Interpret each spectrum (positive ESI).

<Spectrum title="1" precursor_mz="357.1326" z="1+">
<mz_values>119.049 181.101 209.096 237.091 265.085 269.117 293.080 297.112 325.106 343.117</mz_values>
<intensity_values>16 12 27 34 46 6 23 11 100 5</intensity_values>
<label>"C8H7O+" "C14H13+" "C15H13O+" "C16H13O2+" "C17H13O3+ loss of C3H8O3" "C17H17O3+ loss of C3H4O3" "C18H13O4+ loss of C2H8O2" "C18H17O4+ loss of C2H4O2" "C19H17O5+ loss of CH4O" ""</label>
</Spectrum>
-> Likely formula C20H20O6 ([M+H]+, ion C20H21O6+). Elutes at 274 s.

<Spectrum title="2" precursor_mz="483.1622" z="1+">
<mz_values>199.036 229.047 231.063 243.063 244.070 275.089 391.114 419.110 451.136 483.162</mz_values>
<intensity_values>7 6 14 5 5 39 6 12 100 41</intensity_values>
<label>"C10H8NaO3+" "C11H10NaO4+" "C11H12NaO4+" "C12H12NaO4+" "" "C13H16NaO5+" "" "" "C23H24NaO8+ loss of CH4O" "C24H28NaO9+ precursor"</label>
</Spectrum>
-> Likely formula C24H28O9 ([M+Na]+, ion C24H28NaO9+). Elutes at 275 s.

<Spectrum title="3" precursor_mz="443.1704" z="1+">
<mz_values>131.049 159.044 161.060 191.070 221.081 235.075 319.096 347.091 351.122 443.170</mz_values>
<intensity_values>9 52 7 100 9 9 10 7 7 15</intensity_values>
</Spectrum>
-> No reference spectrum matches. Candidate ion formulas, none certain: C25H23N4O4+, score 0.30. Elutes at 275 s.

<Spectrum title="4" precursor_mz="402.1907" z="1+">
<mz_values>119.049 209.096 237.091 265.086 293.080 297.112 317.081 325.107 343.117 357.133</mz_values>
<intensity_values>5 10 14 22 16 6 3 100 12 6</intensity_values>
<label>"C8H7O+" "C15H13O+" "C16H13O2+" "" "" "C18H17O4+" "" "C19H17O5+ loss of C3H11NO" "C19H19O6+ loss of C3H9N" "C20H21O6+ loss of C2H7N"</label>
</Spectrum>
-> Best ion formula, uncertain: C22H28NO6+. This ion alone may not settle the call. Elutes at 275 s.

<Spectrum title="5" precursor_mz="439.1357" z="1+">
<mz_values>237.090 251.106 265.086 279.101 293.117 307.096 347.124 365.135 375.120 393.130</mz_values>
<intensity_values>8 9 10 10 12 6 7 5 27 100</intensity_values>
<label>"C16H13O2+" "C17H15O2+" "C17H13O3+" "C18H15O3+" "" "C19H15O4+" "" "C20H22NaO5+ loss of C2H2O3" "C21H20NaO5+ loss of CH2O2 + H2O" "C21H22NaO6+ loss of CH2O2"</label>
</Spectrum>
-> Likely formula C22H24O8 ([M+Na]+, ion C22H24NaO8+). Elutes at 275 s.
Candidates for C22H24O8 [M+Na]+, with the chance of each: 9% C=C(C)C1Cc2oc(cc2C(=O)OC)C(C(=C)C)C2C=C(C(=O)O2)C(OC=O)C1O (in silico); 4% COCC1OC(=O)c2coc3c2C1(C)C1=C(C3O)C2CCC(=O)C2(C)CC1OC=O (in silico); 87% not listed

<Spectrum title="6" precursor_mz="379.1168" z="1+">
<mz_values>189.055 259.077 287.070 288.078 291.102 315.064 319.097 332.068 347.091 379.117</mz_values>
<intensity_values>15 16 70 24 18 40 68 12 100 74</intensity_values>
<label>"C11H9O3+" "" "C19H11O3+ loss of C3H8O3" "C19H12O3+•" "C19H15O3+ loss of C3H4O3" "" "C20H15O4+ loss of C2H4O2" "C20H12O5+•" "" "C22H19O6+ precursor"</label>
</Spectrum>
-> Composition C22H19O6+; not identified further. Elutes at 280 s.

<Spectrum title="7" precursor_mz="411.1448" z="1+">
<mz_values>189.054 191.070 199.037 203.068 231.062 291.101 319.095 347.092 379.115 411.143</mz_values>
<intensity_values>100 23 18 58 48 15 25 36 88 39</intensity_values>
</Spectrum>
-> Best ion formula, uncertain: C23H23O7+. This ion alone may not settle the call. Elutes at 281 s.

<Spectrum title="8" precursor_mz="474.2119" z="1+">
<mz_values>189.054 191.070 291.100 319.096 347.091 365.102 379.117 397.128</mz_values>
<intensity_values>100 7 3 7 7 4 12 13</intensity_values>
<label>"C11H9O3+" "C11H11O3+" "" "" "" "" "C22H19O6+ loss of C3H13NO2" "C22H21O7+ loss of C3H11NO"</label>
</Spectrum>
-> Best ion formula, uncertain: C25H32NO8+. Elutes at 281 s.

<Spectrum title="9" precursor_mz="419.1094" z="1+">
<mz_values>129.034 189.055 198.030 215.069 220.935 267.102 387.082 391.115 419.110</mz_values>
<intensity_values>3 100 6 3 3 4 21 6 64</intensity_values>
<label>"" "C11H9O3+" "" "" "" "" "" "C21H20NaO6+ loss of CO" "C22H20NaO7+ precursor"</label>
</Spectrum>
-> Likely formula C22H20O7 ([M+Na]+, ion C22H20NaO7+). Elutes at 285 s.

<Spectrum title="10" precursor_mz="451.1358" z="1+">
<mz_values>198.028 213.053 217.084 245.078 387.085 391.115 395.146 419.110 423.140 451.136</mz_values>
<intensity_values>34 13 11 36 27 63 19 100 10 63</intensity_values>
<label>"C10H7NaO3+•" "C11H10NaO3+" "C11H14NaO3+" "C12H14NaO4+" "" "C21H20NaO6+ loss of C2H4O2" "C21H24NaO6+ loss of C2O2" "C22H20NaO7+ loss of CH4O" "" "C23H24NaO8+ precursor"</label>
</Spectrum>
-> Likely formula C23H24O8 ([M+Na]+, ion C23H24NaO8+). Elutes at 285 s.

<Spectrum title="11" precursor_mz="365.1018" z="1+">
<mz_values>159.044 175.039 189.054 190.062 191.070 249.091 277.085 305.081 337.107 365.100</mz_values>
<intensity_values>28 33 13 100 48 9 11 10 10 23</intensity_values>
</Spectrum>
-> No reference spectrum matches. Formula: undetermined. Precursor loses CO to 337.107, C2H4O2 to 305.081. Elutes at 286 s.

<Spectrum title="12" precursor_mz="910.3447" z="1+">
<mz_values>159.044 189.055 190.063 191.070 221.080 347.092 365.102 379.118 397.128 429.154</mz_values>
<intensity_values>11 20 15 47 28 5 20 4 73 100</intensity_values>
<label>"C10H7O2+" "C11H9O3+" "C11H10O3+•" "C11H11O3+" "C12H13O4+" "C21H15O5+" "C21H17O6+" "C22H19O6+" "C22H21O7+" "C23H25O8+"</label>
</Spectrum>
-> Best ion formula, uncertain: C46H56NO18+. This ion alone may not settle the call. Elutes at 287 s.

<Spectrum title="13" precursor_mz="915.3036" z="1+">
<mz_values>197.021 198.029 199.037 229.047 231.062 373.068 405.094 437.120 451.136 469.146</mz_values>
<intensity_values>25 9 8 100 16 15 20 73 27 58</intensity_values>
<label>"C10H6NaO3+" "" "C10H8NaO3+" "C11H10NaO4+" "C11H12NaO4+" "C20H14NaO6+" "C21H18NaO7+" "C22H22NaO8+" "C23H24NaO8+" "C23H26NaO9+"</label>
</Spectrum>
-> Best ion formula, uncertain: C46H52NaO18+. Elutes at 288 s.

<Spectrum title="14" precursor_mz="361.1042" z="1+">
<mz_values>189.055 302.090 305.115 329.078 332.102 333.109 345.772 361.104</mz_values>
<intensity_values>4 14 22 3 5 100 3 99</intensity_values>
<label>"C11H9O3+" "" "C18H18NaO3+ loss of C2O2" "" "" "C19H18NaO4+ loss of CO" "" "C20H18NaO5+ precursor"</label>
</Spectrum>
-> Best ion formula, uncertain: C20H18NaO5+. Elutes at 292 s.

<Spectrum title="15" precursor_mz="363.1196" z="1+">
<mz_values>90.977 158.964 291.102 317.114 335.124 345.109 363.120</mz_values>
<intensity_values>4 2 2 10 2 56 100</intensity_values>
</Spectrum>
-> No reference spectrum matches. Formula: undetermined. Precursor loses H2O to 345.109, CH2O2 to 317.114. Elutes at 294 s.

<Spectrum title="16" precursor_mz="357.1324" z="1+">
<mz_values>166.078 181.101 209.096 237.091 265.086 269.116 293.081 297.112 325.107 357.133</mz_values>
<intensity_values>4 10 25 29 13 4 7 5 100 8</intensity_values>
<label>"" "C14H13+" "C15H13O+" "C16H13O2+" "C17H13O3+ loss of C3H8O3" "" "C18H13O4+ loss of C2H8O2" "C18H17O4+ loss of C2H4O2" "C19H17O5+ loss of CH4O" "C20H21O6+ precursor"</label>
</Spectrum>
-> Likely formula C20H20O6 ([M+H]+, ion C20H21O6+). Elutes at 294 s.

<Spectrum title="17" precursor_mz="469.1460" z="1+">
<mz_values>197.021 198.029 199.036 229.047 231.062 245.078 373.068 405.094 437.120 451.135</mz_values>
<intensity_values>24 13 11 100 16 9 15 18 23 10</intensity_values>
<label>"C10H6NaO3+" "C10H7NaO3+•" "C10H8NaO3+" "C11H10NaO4+" "C11H12NaO4+" "C12H14NaO4+" "" "" "C22H22NaO8+ loss of CH4O" "C23H24NaO8+ loss of H2O"</label>
</Spectrum>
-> Best ion formula, uncertain: C23H26NaO9+. May be an in-source fragment. Elutes at 295 s.

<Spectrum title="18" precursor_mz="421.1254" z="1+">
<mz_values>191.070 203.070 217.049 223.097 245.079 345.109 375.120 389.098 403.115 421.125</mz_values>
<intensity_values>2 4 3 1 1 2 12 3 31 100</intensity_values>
<label>"C11H11O3+" "C12H11O3+" "C12H9O4+" "" "" "C20H18NaO4+ loss of C2H4O3" "C21H20NaO5+ loss of CH2O2" "" "C22H20NaO6+ loss of H2O" "C22H22NaO7+ precursor"</label>
</Spectrum>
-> Likely formula C22H22O7 ([M+Na]+, ion C22H22NaO7+). Elutes at 298 s.

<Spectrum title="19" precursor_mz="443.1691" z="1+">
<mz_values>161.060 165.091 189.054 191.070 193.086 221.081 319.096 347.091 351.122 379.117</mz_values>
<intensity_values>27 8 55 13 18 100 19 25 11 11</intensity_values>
<label>"C10H9O2+" "C10H13O2+" "C11H9O3+" "C11H11O3+" "C11H13O3+" "C12H13O4+" "" "C21H15O5+ loss of C3H12O3" "C21H19O5+ loss of C3H8O3" "C22H19O6+ loss of C2H8O2"</label>
</Spectrum>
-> Best ion formula, uncertain: C24H27O8+. Elutes at 308 s.

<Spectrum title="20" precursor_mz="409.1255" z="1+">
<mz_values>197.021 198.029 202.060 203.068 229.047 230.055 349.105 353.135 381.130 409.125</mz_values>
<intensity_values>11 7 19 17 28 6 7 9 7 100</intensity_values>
<label>"C10H6NaO3+" "C10H7NaO3+•" "C10H11NaO3+•" "C10H12NaO3+" "C11H10NaO4+" "C11H11NaO4+•" "C19H18NaO5+ loss of C2H4O2" "" "" "C21H22NaO7+ precursor"</label>
</Spectrum>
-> Likely formula C21H22O7 ([M+Na]+, ion C21H22NaO7+). Elutes at 315 s.

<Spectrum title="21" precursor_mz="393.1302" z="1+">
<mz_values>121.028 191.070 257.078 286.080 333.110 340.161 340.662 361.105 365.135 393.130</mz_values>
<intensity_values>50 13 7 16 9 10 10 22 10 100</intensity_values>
<label>"C7H5O2+" "C11H11O3+" "C13H14NaO4+" "" "C19H18NaO4+ loss of C2H4O2" "" "" "C20H18NaO5+ loss of CH4O" "C20H22NaO5+ loss of CO" "C21H22NaO6+ precursor"</label>
</Spectrum>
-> Best ion formula, uncertain: C21H22NaO6+. Elutes at 316 s.

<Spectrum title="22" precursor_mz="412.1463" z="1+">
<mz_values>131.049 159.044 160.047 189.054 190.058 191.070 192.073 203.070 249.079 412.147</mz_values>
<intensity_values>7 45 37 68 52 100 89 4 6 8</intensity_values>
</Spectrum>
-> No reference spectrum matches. Formula: undetermined. Elutes at 317 s.

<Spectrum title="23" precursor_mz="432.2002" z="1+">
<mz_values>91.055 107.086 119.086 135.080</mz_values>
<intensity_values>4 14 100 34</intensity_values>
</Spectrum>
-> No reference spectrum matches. Candidate ion formulas, none certain: C23H30NO7+, score 0.30. Low-mass fragments fit 135.080 C9H11O+, 119.086 C9H11+, 107.086 C8H11+. Elutes at 318 s.

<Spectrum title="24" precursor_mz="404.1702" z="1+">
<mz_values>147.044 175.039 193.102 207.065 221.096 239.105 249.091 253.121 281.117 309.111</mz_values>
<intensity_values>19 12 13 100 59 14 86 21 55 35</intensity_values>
<label>"C9H7O2+" "C10H7O3+" "C15H13+" "C11H11O4+" "C16H13O+" "" "" "" "" ""</label>
</Spectrum>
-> Likely formula C21H22O7 ([M+NH4]+, ion C21H26NO7+). Elutes at 318 s.

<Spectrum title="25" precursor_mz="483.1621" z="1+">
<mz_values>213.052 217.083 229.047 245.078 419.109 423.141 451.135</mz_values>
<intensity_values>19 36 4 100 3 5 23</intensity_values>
<label>"C11H10NaO3+" "C11H14NaO3+" "" "C12H14NaO4+" "" "" ""</label>
</Spectrum>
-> Best ion formula, uncertain: C24H28NaO9+. Elutes at 320 s.
Candidates for C24H28O9 [M+Na]+, with the chance of each: 36% COC(=O)C=CC1=CC2C(=O)C(OC)(OC)C1C(C(=O)OC)C2c1ccc(OC)c(OC)c1; 64% not listed

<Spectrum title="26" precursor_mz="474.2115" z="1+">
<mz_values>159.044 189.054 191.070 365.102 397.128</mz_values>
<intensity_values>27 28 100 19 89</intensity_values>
<label>"C10H7O2+" "C11H9O3+" "C11H11O3+" "" "C22H21O7+ loss of C3H11NO"</label>
</Spectrum>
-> Tentatively CCOC(=O)C=Cc1ccc(OCOc2ccc(C=CC(=O)OCC)cc2OC)c(OC)c1 or a related isomer (C25H28O8, [M+NH4]+). Class: Cinnamic acids and derivatives. Elutes at 320 s.

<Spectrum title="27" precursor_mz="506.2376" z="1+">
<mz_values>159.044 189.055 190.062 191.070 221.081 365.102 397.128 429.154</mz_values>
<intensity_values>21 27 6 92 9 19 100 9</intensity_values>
<label>"C10H7O2+" "C11H9O3+" "" "C11H11O3+" "C12H13O4+" "" "" "C23H25O8+ loss of C3H11NO"</label>
</Spectrum>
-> Likely formula C26H32O9 ([M+NH4]+, ion C26H36NO9+). Elutes at 322 s.

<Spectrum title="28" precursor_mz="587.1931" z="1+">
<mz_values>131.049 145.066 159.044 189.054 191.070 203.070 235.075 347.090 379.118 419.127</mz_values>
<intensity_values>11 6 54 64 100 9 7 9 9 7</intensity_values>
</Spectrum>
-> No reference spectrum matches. Formula: undetermined. Elutes at 322 s.

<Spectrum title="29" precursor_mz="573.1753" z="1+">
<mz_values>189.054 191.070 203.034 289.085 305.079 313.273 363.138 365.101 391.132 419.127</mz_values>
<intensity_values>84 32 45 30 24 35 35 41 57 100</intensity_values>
<label>"C11H9O3+" "C11H11O3+" "C11H7O4+" "C19H13O3+" "" "" "C26H19O2+" "" "" "C28H19O4+"</label>
</Spectrum>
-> Best ion formula, uncertain: C32H29O10+. This ion alone may not settle the call. Elutes at 322 s.

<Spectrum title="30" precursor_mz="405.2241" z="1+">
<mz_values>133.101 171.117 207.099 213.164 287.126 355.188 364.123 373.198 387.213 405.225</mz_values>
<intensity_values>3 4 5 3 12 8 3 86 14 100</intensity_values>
<label>"" "C13H15+" "C10H16NaO3+" "" "C15H20NaO4+" "" "" "C20H30NaO5+ loss of CH4O" "" "C21H34NaO6+ precursor"</label>
</Spectrum>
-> Likely formula C21H34O6 ([M+Na]+, ion C21H34NaO6+). Elutes at 325 s.

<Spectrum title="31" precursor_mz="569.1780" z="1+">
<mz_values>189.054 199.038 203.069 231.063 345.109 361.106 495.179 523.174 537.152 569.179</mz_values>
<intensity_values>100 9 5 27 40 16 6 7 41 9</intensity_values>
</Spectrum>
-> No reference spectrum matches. Candidate ion formulas, none certain: C31H30NaO9+, score 0.48. Precursor loses CH4O to 537.152. Elutes at 326 s.

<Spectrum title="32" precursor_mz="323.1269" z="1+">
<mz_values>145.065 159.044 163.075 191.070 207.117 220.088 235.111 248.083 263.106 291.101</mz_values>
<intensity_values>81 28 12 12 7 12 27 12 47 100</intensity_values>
<label>"C10H9O+" "C10H7O2+" "C10H11O2+" "C11H11O3+" "C16H15+" "C16H12O+•" "C17H15O+ loss of C3H4O3" "C17H12O2+•" "C18H15O2+ loss of C2H4O2" "C19H15O3+ loss of CH4O"</label>
</Spectrum>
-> Best ion formula, uncertain: C20H19O4+. Elutes at 327 s.

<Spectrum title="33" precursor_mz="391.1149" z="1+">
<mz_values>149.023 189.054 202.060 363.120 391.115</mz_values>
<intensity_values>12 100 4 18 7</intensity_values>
<label>"C8H5O3+" "C11H9O3+" "" "C20H20NaO5+ loss of CO" "C21H20NaO6+ precursor"</label>
</Spectrum>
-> Best ion formula, uncertain: C21H20NaO6+. This ion alone may not settle the call. Elutes at 328 s.

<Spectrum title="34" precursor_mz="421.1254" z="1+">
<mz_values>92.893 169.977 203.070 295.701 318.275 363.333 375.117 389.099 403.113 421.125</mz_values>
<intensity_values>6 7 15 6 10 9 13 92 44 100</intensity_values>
<label>"" "" "C12H11O3+" "" "" "" "" "C21H18NaO6+ loss of CH4O" "" "C22H22NaO7+ precursor"</label>
</Spectrum>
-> Best ion formula, uncertain: C22H22NaO7+. A better scan would help confirm this. Elutes at 335 s.

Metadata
Source: Stachytarpheta cayennensis
Instrument: Q Exactive
Preparation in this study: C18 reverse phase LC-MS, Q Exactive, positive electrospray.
Sample: extract: methanol-water (4:1); method: C18 reverse phase, positive mode, Q Exactive; latitude and longitude as deposited: 21.59 N, 157.96 W; material: plant
Study: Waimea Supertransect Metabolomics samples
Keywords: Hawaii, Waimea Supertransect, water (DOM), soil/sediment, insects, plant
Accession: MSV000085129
